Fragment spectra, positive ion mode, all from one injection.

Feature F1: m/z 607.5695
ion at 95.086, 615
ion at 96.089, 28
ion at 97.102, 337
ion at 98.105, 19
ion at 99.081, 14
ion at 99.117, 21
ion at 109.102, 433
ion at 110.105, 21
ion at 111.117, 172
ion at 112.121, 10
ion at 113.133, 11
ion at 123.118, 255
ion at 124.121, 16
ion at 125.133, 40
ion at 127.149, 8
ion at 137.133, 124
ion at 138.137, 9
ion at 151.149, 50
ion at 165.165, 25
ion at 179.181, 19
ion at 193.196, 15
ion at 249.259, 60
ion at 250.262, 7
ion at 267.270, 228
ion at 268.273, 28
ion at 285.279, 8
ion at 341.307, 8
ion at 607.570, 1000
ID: Ion formula C39H75O4+; adduct and structure open. Class: Glycerolipids. Retention 25.2 min.
Annotated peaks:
95.086 C7H11+
97.102 C7H13+
109.102 C8H13+
111.117 C8H15+
123.118 C9H15+
125.133 C9H17+
137.133 C10H17+
151.149 C11H19+
165.165 C12H21+
249.259 C18H33+
267.270 C18H35O+
607.570 precursor

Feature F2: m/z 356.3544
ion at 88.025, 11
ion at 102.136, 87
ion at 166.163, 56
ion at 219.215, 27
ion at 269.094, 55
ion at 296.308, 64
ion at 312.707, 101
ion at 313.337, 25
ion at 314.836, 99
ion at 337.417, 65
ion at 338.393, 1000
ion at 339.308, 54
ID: Ion formula probably C22H46NO2+. Much of the strong signal is not assigned to this ion. Retention 25.5 min.

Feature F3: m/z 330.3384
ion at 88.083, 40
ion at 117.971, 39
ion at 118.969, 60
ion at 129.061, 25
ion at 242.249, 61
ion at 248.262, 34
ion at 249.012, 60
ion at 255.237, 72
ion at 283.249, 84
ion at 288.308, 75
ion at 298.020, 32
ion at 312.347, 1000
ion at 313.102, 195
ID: Ion formula C20H44NO2+; adduct and structure open. Much of the strong signal is not assigned to this ion. Retention 25.3 min.

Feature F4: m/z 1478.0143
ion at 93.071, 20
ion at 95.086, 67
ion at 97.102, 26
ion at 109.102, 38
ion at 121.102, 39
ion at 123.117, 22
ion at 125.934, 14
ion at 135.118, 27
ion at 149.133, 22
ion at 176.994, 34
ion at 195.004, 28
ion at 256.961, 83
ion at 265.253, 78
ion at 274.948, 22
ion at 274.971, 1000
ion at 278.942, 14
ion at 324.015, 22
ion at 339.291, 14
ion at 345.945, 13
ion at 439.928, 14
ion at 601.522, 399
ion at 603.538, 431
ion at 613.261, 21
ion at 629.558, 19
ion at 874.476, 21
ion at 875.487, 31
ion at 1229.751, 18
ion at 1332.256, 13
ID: Tentatively the lipid CL 72:5 (C81H148O17P2, [M+Na]+). Retention 25.6 min.
Annotated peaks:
95.086 C7H11+
256.961 C3H8NaO8P2+
274.971 C3H10NaO9P2+

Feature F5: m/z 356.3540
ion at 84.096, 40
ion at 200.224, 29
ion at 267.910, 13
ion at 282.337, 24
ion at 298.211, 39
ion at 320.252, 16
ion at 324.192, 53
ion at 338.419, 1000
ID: Ion formula C22H46NO2+; adduct and structure open. Much of the strong signal is not assigned to this ion. Retention 25.2 min.

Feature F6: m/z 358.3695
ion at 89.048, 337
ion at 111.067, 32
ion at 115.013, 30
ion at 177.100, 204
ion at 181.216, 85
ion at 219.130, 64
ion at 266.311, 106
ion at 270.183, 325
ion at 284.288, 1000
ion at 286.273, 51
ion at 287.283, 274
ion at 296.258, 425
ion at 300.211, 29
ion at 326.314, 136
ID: Ion formula C22H48NO2+; adduct and structure open. Retention 25.6 min.

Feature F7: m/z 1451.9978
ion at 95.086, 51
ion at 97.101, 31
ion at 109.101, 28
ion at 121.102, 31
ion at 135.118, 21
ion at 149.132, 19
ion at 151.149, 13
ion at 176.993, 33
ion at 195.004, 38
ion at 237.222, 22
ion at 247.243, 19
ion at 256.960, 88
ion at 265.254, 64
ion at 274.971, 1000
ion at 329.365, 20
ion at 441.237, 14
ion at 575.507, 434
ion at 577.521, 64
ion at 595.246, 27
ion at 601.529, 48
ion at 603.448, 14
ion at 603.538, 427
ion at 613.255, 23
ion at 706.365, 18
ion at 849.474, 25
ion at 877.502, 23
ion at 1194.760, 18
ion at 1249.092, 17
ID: Ion C79H146NaO17P2+, likely [M+Na]+ of C79H146O17P2; structure open. Class: Glycerophospholipids. Retention 25.7 min.
Annotated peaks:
95.086 C7H11+
256.960 C3H8NaO8P2+
265.254 C18H33O+
274.971 C3H10NaO9P2+

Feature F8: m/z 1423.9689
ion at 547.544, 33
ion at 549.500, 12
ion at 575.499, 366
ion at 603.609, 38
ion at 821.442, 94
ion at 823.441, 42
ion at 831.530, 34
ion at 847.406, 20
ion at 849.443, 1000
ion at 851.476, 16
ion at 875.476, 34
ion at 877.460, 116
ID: Ion formula probably C77H142NaO17P2+. A better scan would help confirm this. Much of the strong signal is not assigned to this ion. Retention 25.2 min.

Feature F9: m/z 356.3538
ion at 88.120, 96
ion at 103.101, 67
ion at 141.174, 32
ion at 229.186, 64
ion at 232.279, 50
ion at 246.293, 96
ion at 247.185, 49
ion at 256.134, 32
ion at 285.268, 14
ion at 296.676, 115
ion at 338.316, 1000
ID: Ion formula probably C22H46NO2+. Retention 25.4 min.

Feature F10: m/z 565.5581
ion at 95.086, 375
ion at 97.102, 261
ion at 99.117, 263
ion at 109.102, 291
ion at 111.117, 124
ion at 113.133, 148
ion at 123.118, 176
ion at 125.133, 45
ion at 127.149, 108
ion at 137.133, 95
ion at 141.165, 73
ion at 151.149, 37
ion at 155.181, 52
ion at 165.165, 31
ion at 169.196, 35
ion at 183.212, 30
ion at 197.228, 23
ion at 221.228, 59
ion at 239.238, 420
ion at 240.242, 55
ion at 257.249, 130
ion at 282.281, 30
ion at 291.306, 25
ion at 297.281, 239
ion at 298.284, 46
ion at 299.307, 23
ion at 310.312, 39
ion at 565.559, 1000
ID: Formula candidates: C37H73O3+ (score 0.83, explains 91%). The first would be C37H72O3 as [M+H]+. Assuming C37H73O3+: main product ions: 297.281 C19H37O2+, 291.306 C21H39+, 257.249 C16H33O2+, 239.238 C16H31O+, 221.228 C16H29+, 197.228 C14H29+, 183.212 C13H27+, 169.196 C12H25+, 165.165 C12H21+, 155.181 C11H23+, 151.149 C11H19+, 141.165 C10H21+, 137.133 C10H17+, 127.149 C9H19+, 125.133 C9H17+, 123.118 C9H15+, 113.133 C8H17+, 111.117 C8H15+, 109.102 C8H13+, 99.117 C7H15+, 97.102 C7H13+, 95.086 C7H11+. Retention 25.2 min.

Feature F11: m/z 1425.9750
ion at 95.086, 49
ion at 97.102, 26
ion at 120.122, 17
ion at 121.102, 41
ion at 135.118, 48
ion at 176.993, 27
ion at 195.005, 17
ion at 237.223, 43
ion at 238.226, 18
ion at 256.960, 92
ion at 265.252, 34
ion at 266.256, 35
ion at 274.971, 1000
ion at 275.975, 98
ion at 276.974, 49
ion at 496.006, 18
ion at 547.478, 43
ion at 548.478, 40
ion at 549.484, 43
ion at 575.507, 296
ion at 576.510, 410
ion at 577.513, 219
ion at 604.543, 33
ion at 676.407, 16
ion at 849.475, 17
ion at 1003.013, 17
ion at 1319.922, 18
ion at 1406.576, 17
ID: Ion formula probably C77H142NaO17P2+. What was isolated is the M+2 isotope of that ion. Retention 25.1 min.

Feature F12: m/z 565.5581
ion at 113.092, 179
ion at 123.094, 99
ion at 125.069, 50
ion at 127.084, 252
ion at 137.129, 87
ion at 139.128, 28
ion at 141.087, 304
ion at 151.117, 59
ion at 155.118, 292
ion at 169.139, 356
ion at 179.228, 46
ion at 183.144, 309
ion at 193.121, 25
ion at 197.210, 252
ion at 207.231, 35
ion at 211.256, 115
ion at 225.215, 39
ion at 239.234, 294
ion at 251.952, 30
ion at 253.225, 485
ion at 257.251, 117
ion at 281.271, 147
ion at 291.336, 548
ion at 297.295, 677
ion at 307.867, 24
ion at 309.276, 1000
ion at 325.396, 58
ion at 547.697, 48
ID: Ion formula probably C37H73O3+. This ion alone may not settle the call. Much of the strong signal is not assigned to this ion. Retention 25.3 min.

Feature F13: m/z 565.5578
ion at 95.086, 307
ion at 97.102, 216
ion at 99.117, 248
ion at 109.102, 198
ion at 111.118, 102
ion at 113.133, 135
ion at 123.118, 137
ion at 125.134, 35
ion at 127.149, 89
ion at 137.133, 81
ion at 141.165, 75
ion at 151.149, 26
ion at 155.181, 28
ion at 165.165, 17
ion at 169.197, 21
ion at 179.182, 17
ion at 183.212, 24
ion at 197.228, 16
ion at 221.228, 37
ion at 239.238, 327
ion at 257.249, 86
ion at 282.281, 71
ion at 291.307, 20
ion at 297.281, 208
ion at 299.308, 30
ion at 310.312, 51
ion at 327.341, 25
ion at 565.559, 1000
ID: Formula candidates: C37H73O3+ (score 0.87, explains 90%). The first would be C37H72O3 as [M+H]+. Assuming C37H73O3+: assigned ions: 297.281 C19H37O2+, 291.307 C21H39+, 257.249 C16H33O2+, 239.238 C16H31O+, 221.228 C16H29+, 197.228 C14H29+, 183.212 C13H27+, 169.197 C12H25+, 165.165 C12H21+, 155.181 C11H23+, 151.149 C11H19+, 141.165 C10H21+, 137.133 C10H17+, 127.149 C9H19+, 125.134 C9H17+, 123.118 C9H15+, 113.133 C8H17+, 111.118 C8H15+, 109.102 C8H13+, 99.117 C7H15+, 97.102 C7H13+, 95.086 C7H11+. Retention 25.4 min.

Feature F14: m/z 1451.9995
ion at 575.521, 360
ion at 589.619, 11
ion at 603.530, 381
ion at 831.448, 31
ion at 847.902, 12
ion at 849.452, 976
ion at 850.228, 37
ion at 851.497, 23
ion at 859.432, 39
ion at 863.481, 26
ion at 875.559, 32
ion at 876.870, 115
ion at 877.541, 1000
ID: Ion formula probably C79H146NaO17P2+. A better scan would help confirm this. Much of the strong signal is not assigned to this ion. Retention 25.5 min.

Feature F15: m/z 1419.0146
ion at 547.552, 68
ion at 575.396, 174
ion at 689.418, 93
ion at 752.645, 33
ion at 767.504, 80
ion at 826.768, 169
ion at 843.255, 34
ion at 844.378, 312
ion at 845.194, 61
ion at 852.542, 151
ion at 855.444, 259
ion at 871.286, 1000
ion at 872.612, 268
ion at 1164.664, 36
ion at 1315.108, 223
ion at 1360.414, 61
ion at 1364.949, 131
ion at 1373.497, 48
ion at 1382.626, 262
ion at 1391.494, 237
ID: Ion formula probably C77H146NO17P2+. A better scan would help confirm this. Much of the strong signal is not assigned to this ion. Retention 25.2 min.

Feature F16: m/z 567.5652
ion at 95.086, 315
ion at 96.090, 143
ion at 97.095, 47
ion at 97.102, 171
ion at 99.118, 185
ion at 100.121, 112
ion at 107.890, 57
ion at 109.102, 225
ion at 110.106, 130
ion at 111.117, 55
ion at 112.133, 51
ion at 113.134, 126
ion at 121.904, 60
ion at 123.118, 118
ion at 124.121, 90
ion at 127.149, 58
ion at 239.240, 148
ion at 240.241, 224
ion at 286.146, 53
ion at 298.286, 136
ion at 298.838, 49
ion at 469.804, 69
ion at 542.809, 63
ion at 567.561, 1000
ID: By mass alone: 127.149 C9H19+, 123.118 C9H15+, 113.134 C8H17+, 111.117 C8H15+, 109.102 C8H13+, 99.118 C7H15+, 97.102 C7H13+, 95.086 C7H11+. Retention 25.3 min.

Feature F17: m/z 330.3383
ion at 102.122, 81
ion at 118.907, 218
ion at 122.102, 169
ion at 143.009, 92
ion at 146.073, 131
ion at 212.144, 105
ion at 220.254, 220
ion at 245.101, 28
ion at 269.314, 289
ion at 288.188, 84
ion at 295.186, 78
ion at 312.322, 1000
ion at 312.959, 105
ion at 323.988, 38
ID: Ion formula C20H44NO2+; adduct and structure open. A better scan would help confirm this. Much of the strong signal is not assigned to this ion. Retention 25.6 min.

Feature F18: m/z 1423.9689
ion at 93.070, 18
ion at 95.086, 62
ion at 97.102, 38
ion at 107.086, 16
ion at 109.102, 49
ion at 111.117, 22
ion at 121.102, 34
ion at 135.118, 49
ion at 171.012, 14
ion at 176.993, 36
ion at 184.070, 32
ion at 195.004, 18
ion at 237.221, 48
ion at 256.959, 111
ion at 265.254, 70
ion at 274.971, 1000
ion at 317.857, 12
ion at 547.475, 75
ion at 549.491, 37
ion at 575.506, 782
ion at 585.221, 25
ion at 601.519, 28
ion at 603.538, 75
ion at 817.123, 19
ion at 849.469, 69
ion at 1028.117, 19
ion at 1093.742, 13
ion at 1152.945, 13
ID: Tentatively the lipid CL 68:4 (C77H142O17P2, [M+Na]+). Retention 25.2 min.
Annotated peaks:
95.086 C7H11+
109.102 C8H13+
135.118 C10H15+
256.959 C3H8NaO8P2+
265.254 C18H33O+
274.971 C3H10NaO9P2+

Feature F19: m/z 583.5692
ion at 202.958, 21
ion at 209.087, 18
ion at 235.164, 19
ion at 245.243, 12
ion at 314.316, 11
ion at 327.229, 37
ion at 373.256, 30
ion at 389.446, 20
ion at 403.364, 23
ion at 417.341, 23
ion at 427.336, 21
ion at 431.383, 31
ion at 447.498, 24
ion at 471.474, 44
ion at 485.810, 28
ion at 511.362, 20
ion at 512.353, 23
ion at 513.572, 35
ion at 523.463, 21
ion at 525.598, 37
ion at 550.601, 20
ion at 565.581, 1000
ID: Ion formula probably C37H75O4+. A better scan would help confirm this. Much of the strong signal is not assigned to this ion. Retention 25.3 min.

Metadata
Sample origin: Homo sapiens
Acquired on: LTQ Orbitrap Velos
Time: 48 h
Material: cells
Strain: HEK293T
Title: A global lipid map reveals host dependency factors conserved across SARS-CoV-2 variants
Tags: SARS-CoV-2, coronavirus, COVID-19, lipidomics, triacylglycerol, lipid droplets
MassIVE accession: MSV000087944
